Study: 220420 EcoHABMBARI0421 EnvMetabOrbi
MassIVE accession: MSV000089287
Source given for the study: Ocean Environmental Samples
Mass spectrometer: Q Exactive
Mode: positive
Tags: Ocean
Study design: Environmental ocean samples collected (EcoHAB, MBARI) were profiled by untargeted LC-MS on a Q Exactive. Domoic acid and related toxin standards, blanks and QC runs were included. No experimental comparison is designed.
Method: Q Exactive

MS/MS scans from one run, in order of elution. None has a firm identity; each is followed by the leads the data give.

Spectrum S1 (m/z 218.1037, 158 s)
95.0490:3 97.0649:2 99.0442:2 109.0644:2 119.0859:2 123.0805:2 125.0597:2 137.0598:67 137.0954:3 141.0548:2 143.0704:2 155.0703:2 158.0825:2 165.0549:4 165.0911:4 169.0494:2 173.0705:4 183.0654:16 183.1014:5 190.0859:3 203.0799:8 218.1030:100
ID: Ion formula probably C9H16NO5+.
Fragment ions: 95.0490 C6H7O+ | 137.0598 C8H9O2+ (CH7NO3 lost) | 165.0549 C9H9O3+ (2 H2O + NH3 lost) | 183.0654 C9H11O4+ (H2O + NH3 lost) | 218.1030 precursor

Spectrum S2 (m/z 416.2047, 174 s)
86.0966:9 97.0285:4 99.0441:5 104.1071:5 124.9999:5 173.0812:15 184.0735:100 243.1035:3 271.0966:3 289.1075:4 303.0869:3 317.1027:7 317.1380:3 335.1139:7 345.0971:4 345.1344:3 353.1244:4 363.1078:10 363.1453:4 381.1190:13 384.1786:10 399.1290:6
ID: Ion formula probably C16H35NO9P+.
Fragment ions: 86.0966 C5H12N+ | 99.0441 C5H7O2+ | 104.1071 C5H14NO+ | 124.9999 C2H6O4P+ | 173.0812 C8H13O4+ | 184.0735 C5H15NO4P+ | 384.1786 C15H31NO8P+ (CH4O lost)

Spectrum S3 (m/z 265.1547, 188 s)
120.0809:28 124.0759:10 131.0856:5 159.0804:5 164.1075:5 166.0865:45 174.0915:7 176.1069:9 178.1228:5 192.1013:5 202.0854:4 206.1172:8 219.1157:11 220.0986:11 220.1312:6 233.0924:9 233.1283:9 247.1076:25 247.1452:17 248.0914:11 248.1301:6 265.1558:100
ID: C14H21N2O3+; most likely C14H20N2O3 as [M+H]+. No structure assigned.
Fragment ions: 120.0809 C8H10N+ | 124.0759 C7H10NO+ | 131.0856 C10H11+ | 159.0804 C11H11O+ | 164.1075 C10H14NO+ | 166.0865 C9H12NO2+ (C5H9NO lost) | 174.0915 C11H12NO+ (C3H9NO2 lost) | 176.1069 C11H14NO+ (C3H7NO2 lost) | 178.1228 C11H16NO+ (C3H5NO2 lost) | 192.1013 C11H14NO2+ (C3H7NO lost) | 202.0854 C12H12NO2+ (C2H9NO lost) | 206.1172 C12H16NO2+ (C2H5NO lost) | 233.1283 C13H17N2O2+ (CH4O lost) | 247.1452 C14H19N2O2+ (H2O lost) | 265.1558 precursor

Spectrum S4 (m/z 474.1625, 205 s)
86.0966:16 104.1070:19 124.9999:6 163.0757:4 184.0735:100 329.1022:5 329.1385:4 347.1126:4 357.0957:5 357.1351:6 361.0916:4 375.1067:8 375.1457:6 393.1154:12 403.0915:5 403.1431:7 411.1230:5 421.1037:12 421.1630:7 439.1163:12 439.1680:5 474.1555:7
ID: By mass alone: 104.1070 C5H14NO+, 86.0966 C5H12N+. Often a marker: 104.1070 (choline); isomers are possible. Formula: undetermined. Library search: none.

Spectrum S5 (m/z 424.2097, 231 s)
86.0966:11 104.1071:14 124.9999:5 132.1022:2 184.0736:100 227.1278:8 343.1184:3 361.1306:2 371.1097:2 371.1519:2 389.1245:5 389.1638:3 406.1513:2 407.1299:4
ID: C18H35NO8P+; most likely C18H34NO8P as [M+H]+. No structure assigned. Class: Glycerophospholipids.
Fragment ions: 86.0966 C5H12N+ | 104.1071 C5H14NO+ | 124.9999 C2H6O4P+ | 184.0736 C5H15NO4P+ | 227.1278 C12H19O4+

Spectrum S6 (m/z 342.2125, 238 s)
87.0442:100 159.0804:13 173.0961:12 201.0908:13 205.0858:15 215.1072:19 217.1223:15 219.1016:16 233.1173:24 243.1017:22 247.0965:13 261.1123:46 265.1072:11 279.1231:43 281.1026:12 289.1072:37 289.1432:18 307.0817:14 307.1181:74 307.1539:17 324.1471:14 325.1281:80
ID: C14H32NO8+; most likely C14H28O8 as [M+NH4]+. No structure assigned. Much of the strong signal is not assigned to this ion.

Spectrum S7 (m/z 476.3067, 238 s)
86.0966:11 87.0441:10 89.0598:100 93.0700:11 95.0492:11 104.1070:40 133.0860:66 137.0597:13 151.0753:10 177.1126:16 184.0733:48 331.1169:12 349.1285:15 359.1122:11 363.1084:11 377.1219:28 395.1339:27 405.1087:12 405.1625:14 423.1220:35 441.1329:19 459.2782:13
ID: By mass alone: 151.0753 C9H11O2+, 137.0597 C8H9O2+, 133.0860 C6H13O3+, 104.1070 C5H14NO+, 95.0492 C6H7O+, 93.0700 C7H9+, 89.0598 C4H9O2+, 87.0441 C4H7O2+, 86.0966 C5H12N+. Often a marker: 133.0860 (polyethylene glycol unit), 104.1070 (choline), 89.0598 (polyethylene glycol unit); isomers are possible. Formula: undetermined. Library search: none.

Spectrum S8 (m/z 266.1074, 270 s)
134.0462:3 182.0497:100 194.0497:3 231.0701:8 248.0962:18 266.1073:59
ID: [M+H]+ of C11H15N5OS, probably CSc1nc(NCC=C(C)CO)c2[nH]cnc2n1.
Fragment ions: 182.0497 C6H8N5S+ (C5H8O lost) | 231.0701 C11H11N4S+ (H2O + NH3 lost) | 248.0962 C11H14N5S+ (H2O lost) | 266.1073 precursor
Chance of each structure for C11H15N5OS [M+H]+: CSc1nc(NCC=C(C)CO)c2[nH]cnc2n1 0.80 | none of these 0.20

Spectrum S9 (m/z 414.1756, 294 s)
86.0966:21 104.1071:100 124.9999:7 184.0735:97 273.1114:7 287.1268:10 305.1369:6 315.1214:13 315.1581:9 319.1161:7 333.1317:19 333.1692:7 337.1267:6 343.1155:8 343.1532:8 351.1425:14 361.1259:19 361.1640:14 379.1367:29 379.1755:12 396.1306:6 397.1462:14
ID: By mass alone: 104.1071 C5H14NO+, 86.0966 C5H12N+. Often a marker: 104.1071 (choline); isomers are possible. Formula: undetermined. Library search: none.

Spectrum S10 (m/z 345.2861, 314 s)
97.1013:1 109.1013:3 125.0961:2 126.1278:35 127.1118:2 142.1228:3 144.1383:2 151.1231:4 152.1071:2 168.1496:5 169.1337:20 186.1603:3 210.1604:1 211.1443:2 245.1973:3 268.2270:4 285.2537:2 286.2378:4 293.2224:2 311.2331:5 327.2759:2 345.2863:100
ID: Ranked ion formulas (unconfirmed): C17H37N4O3+ (score 0.89, explains 87%). The first would be C17H36N4O3 as [M+H]+. Assuming C17H37N4O3+: fragments: 327.2759 C17H35N4O2+, 286.2378 C16H32NO3+, 285.2537 C16H33N2O2+, 268.2270 C16H30NO2+, 245.1973 C11H25N4O2+, 186.1603 C9H20N3O+, 169.1337 C9H17N2O+, 168.1496 C9H18N3+, 152.1071 C9H14NO+, 151.1231 C9H15N2+, 144.1383 C8H18NO+, 142.1228 C8H16NO+, 127.1118 C8H15O+, 126.1278 C8H16N+, 125.0961 C8H13O+, 109.1013 C8H13+, 97.1013 C7H13+. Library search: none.

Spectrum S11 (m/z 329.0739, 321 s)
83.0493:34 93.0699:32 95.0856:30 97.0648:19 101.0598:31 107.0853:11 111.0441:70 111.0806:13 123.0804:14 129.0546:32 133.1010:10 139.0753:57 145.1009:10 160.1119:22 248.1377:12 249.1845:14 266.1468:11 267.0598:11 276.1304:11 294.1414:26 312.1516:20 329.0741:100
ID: By mass alone: 139.0753 C8H11O2+, 129.0546 C6H9O3+, 123.0804 C8H11O+, 111.0806 C7H11O+, 111.0441 C6H7O2+, 107.0853 C8H11+, 101.0598 C5H9O2+, 97.0648 C6H9O+, 95.0856 C7H11+, 93.0699 C7H9+, 83.0493 C5H7O+. Ranked ion formulas (unconfirmed): C12H17N4O3S2+ (score 0.25, explains 71%). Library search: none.

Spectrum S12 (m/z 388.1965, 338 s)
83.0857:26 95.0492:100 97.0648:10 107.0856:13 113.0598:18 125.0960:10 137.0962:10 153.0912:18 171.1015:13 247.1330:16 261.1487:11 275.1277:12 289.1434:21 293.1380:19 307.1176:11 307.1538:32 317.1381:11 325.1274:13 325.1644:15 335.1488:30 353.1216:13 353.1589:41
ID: Mass differences fit H2O + NH3 to 353.1589. Ranked ion formulas (unconfirmed): C18H30NO8+ (score 0.87, explains 92%). The first would be C18H26O8 as [M+NH4]+. Assuming C18H30NO8+: main product ions: 353.1589 C18H25O7+, 335.1488 C18H23O6+, 325.1644 C17H25O6+, 317.1381 C18H21O5+, 307.1538 C17H23O5+, 307.1176 C16H19O6+, 293.1380 C16H21O5+, 289.1434 C17H21O4+, 275.1277 C16H19O4+, 261.1487 C16H21O3+, 247.1330 C15H19O3+, 171.1015 C9H15O3+, 153.0912 C9H13O2+, 137.0962 C9H13O+, 125.0960 C8H13O+, 113.0598 C6H9O2+, 107.0856 C8H11+, 97.0648 C6H9O+, 95.0492 C6H7O+, 83.0857 C6H11+. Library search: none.

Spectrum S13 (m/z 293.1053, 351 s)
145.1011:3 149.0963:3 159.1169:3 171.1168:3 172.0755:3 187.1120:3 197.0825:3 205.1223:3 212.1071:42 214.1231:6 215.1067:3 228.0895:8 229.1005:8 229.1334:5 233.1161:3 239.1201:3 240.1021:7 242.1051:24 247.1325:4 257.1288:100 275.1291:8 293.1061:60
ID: C15H18ClN2O2+; most likely C15H17ClN2O2 as [M+H]+. No structure assigned.
Fragment ions: 212.1071 C14H14NO+ (CH4ClNO lost) | 214.1231 C14H16NO+ (CH2ClNO lost) | 229.1334 C14H17N2O+ (CHClO lost) | 257.1288 C15H17N2O2+ (HCl lost) | 293.1061 precursor

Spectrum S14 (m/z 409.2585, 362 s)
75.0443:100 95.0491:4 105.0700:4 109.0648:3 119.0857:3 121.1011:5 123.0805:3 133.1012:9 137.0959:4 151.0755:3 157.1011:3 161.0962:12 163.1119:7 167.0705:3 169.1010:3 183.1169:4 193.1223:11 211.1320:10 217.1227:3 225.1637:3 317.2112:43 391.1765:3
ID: Ion formula probably C23H37O6+.
Fragment ions: 75.0443 C3H7O2+ | 121.1011 C9H13+ | 133.1012 C10H13+ | 161.0962 C11H13O+ | 163.1119 C11H15O+ | 193.1223 C12H17O2+ | 317.2112 C20H29O3+ (C3H8O3 lost)

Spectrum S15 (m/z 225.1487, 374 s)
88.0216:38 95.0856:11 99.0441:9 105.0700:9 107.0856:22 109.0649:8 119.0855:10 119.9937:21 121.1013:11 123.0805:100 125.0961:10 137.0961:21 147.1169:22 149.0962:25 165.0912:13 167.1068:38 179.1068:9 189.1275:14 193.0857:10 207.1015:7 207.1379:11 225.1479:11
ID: C13H21O3+; most likely C13H20O3 as [M+H]+. No structure assigned.
Fragment ions: 95.0856 C7H11+ | 99.0441 C5H7O2+ | 105.0700 C8H9+ | 107.0856 C8H11+ | 109.0649 C7H9O+ | 119.0855 C9H11+ | 121.1013 C9H13+ | 123.0805 C8H11O+ | 125.0961 C8H13O+ | 137.0961 C9H13O+ (C4H8O2 lost) | 147.1169 C11H15+ (C2H6O3 lost) | 149.0962 C10H13O+ (C3H8O2 lost) | 165.0912 C10H13O2+ (C3H8O lost) | 167.1068 C10H15O2+ (C3H6O lost) | 179.1068 C11H15O2+ (C2H6O lost) | 189.1275 C13H17O+ (2 H2O lost) | 207.1379 C13H19O2+ (H2O lost) | 225.1479 precursor
